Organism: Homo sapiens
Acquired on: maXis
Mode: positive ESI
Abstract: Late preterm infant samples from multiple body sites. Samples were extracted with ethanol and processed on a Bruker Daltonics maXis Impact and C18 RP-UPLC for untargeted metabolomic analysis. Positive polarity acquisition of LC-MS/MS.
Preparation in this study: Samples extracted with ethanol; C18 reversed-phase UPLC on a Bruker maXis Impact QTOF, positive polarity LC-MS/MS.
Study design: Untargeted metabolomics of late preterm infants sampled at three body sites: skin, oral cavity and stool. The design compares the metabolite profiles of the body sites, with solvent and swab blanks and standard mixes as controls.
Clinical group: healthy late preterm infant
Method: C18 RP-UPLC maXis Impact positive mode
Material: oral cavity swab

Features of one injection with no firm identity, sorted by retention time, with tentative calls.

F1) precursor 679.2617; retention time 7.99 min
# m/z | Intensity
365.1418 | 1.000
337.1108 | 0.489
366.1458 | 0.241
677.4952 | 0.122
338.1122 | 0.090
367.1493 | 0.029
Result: Ranked ion formulas (unconfirmed): C33H43O15+ (score 0.28, explains 89%). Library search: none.

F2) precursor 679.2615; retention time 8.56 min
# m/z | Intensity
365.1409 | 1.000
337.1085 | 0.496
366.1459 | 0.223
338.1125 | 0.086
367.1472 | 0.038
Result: Ranked ion formulas (unconfirmed): C33H43O15+ (score 0.43, explains 100%). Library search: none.

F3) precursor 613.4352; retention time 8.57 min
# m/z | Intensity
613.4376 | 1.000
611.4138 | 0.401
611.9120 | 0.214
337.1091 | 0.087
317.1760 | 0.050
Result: Tentative composition C32H62NaO9+. Another ion of the same compound would help confirm this.

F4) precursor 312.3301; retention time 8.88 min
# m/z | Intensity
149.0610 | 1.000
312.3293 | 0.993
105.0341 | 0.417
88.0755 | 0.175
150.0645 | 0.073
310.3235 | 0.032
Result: Composition C20H42NO+; not identified further. A better scan would help confirm this.

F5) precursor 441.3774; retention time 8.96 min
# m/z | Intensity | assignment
441.3778 | 1.000 | C30H49O2+ precursor
287.2410 | 0.103 | 
135.1179 | 0.083 | C10H15+
177.1665 | 0.049 | 
235.1688 | 0.048 | C15H23O2+
233.1935 | 0.044 | 
189.1638 | 0.040 | C14H21+
175.1482 | 0.039 | C13H19+
423.3671 | 0.035 | C30H47O+ (loss of H2O)
123.1167 | 0.032 | C9H15+
109.1026 | 0.027 | C8H13+
215.1813 | 0.025 | C16H23+
149.1003 | 0.025 | 
135.0831 | 0.023 | 
Result: Composition C30H49O2+; not identified further. Likely class: Prenol lipids.

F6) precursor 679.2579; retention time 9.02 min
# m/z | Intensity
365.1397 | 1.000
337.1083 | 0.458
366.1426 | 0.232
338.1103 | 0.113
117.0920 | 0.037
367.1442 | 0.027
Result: Ranked ion formulas (unconfirmed): C31H44NaO15+ (score 0.14, explains 97%); C28H43N2O17+ (score 0.11, explains 97%). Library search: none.

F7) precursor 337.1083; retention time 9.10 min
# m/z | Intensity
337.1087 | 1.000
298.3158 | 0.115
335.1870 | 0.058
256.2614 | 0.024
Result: Tentative composition C18H18NaO5+. A better scan would help confirm this.

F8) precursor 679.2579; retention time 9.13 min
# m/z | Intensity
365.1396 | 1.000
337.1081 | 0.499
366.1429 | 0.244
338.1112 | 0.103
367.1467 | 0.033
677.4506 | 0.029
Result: Ranked ion formulas (unconfirmed): C33H43O15+ (score 0.28, explains 95%); C31H44NaO15+ (score 0.09, explains 95%). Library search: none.

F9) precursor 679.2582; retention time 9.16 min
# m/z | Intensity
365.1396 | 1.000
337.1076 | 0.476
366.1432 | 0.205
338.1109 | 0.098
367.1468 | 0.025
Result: Ranked ion formulas (unconfirmed): C33H43O15+ (score 0.32, explains 96%). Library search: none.

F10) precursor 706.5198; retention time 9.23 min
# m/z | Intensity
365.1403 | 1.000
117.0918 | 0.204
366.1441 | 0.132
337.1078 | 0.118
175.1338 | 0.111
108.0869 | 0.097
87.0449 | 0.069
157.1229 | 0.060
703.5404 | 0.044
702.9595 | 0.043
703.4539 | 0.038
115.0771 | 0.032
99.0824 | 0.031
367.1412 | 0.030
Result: Tentative composition C41H73NO6P+. Another ion of the same compound would help confirm this.

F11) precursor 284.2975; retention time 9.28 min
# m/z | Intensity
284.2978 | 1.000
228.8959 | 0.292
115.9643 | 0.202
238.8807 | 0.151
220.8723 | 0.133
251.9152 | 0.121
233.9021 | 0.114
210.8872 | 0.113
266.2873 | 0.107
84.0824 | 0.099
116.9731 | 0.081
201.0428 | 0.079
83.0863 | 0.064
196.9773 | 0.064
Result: Tentative composition C18H38NO+. A better scan would help confirm this. Some main peaks are unassigned, so the spectrum may be mixed.

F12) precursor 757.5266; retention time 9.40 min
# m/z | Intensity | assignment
757.5271 | 1.000 | C42H75N2NaO6P+ precursor
175.1347 | 0.043 | 
117.0907 | 0.039 | C6H13O2+
505.3360 | 0.038 | 
447.2969 | 0.032 | 
389.2577 | 0.027 | 
186.1271 | 0.025 | 
337.1093 | 0.023 | 
679.4619 | 0.023 | 
233.1782 | 0.022 | 
563.3839 | 0.022 | 
621.4244 | 0.021 | 
737.5082 | 0.020 | 
157.1224 | 0.020 | C9H17O2+
Result: Tentative composition C42H75N2NaO6P+. Another ion of the same compound would help confirm this.

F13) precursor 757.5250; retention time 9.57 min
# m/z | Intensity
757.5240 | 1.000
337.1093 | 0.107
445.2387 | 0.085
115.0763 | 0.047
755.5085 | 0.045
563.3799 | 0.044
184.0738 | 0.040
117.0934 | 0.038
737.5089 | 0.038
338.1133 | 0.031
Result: Tentative composition C42H75N2NaO6P+. Another ion of the same compound would help confirm this.

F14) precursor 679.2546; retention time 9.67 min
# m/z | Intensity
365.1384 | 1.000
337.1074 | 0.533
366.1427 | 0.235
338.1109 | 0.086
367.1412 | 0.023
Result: Ranked ion formulas (unconfirmed): C40H39O10+ (score 0.17, explains 100%). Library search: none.

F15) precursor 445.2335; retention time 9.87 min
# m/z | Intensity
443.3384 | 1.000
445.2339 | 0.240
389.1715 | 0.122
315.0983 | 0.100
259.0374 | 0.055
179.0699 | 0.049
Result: Tentative composition C20H39NaO7P+. Some main peaks are unassigned, so the spectrum may be mixed.

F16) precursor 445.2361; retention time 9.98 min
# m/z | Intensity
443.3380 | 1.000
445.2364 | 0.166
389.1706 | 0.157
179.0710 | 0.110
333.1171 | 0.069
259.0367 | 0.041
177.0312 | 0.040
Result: Tentative composition C20H39NaO7P+. A better scan would help confirm this. Some main peaks are unassigned, so the spectrum may be mixed.

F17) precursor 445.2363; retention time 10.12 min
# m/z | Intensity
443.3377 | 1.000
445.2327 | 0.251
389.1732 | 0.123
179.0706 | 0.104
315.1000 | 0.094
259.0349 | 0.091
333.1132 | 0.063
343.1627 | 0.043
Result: Tentative composition C20H39NaO7P+. Some main peaks are unassigned, so the spectrum may be mixed.

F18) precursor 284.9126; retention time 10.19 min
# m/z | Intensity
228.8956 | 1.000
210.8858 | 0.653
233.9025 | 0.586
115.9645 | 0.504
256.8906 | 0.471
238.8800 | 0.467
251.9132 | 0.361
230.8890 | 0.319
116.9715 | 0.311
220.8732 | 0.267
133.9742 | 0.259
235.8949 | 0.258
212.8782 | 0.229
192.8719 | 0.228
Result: Likely inorganic or metal-containing ion.

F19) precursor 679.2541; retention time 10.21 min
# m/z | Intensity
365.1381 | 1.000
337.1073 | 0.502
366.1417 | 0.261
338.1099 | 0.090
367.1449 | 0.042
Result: Ranked ion formulas (unconfirmed): C40H39O10+ (score 0.17, explains 100%). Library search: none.

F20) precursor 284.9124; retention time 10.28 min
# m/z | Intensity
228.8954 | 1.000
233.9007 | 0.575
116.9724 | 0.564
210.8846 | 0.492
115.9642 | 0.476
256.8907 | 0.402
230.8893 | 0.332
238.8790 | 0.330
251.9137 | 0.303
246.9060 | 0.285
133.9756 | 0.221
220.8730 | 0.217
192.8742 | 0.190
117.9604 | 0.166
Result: Likely inorganic or metal-containing ion.

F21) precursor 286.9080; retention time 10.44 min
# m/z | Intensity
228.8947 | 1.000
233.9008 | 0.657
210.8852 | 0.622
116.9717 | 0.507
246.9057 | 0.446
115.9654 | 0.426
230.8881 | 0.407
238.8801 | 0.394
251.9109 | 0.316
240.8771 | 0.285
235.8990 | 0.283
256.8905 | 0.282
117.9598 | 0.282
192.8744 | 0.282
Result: Likely inorganic or metal-containing ion.

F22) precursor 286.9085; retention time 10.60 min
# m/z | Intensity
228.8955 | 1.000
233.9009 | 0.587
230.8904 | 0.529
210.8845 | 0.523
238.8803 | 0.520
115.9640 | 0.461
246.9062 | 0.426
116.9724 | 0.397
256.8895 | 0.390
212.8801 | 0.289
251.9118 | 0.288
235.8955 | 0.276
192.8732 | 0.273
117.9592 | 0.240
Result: Likely inorganic or metal-containing ion.

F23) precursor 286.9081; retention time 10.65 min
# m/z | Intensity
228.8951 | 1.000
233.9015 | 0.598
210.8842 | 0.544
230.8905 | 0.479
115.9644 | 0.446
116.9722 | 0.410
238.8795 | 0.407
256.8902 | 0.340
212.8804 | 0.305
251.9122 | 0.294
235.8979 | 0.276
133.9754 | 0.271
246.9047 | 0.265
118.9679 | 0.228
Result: Likely inorganic or metal-containing ion.

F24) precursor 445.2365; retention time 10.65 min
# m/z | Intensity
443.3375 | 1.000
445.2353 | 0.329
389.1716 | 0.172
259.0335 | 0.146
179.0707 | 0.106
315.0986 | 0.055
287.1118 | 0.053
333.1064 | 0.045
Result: Tentative composition C20H39NaO7P+.

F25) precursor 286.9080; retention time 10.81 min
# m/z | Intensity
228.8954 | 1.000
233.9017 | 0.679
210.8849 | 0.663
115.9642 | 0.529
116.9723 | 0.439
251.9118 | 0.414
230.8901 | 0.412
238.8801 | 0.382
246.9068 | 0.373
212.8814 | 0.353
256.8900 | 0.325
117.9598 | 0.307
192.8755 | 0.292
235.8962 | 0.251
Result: Likely inorganic or metal-containing ion.

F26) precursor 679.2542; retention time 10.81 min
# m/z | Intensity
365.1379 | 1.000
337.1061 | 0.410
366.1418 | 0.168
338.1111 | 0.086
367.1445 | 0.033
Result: Ranked ion formulas (unconfirmed): C40H39O10+ (score 0.17, explains 100%). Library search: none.

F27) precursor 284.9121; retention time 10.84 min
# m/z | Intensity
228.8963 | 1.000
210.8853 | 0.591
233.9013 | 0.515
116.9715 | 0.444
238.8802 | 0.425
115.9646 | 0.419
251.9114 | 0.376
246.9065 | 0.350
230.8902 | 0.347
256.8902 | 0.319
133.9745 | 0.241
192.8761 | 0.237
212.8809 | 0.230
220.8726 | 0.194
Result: Likely inorganic or metal-containing ion.

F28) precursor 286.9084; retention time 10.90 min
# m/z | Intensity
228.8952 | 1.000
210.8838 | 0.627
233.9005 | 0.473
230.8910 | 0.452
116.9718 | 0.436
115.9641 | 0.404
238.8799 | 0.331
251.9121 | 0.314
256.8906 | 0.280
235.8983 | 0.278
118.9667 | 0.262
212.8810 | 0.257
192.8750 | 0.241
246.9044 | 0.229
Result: Likely inorganic or metal-containing ion.

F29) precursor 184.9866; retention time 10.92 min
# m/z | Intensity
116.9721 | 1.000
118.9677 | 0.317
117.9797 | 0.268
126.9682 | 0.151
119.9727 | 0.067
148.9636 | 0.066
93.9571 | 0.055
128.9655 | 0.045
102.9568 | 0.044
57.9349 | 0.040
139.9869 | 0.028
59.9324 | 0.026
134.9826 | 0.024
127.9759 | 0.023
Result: Likely inorganic or metal-containing ion.
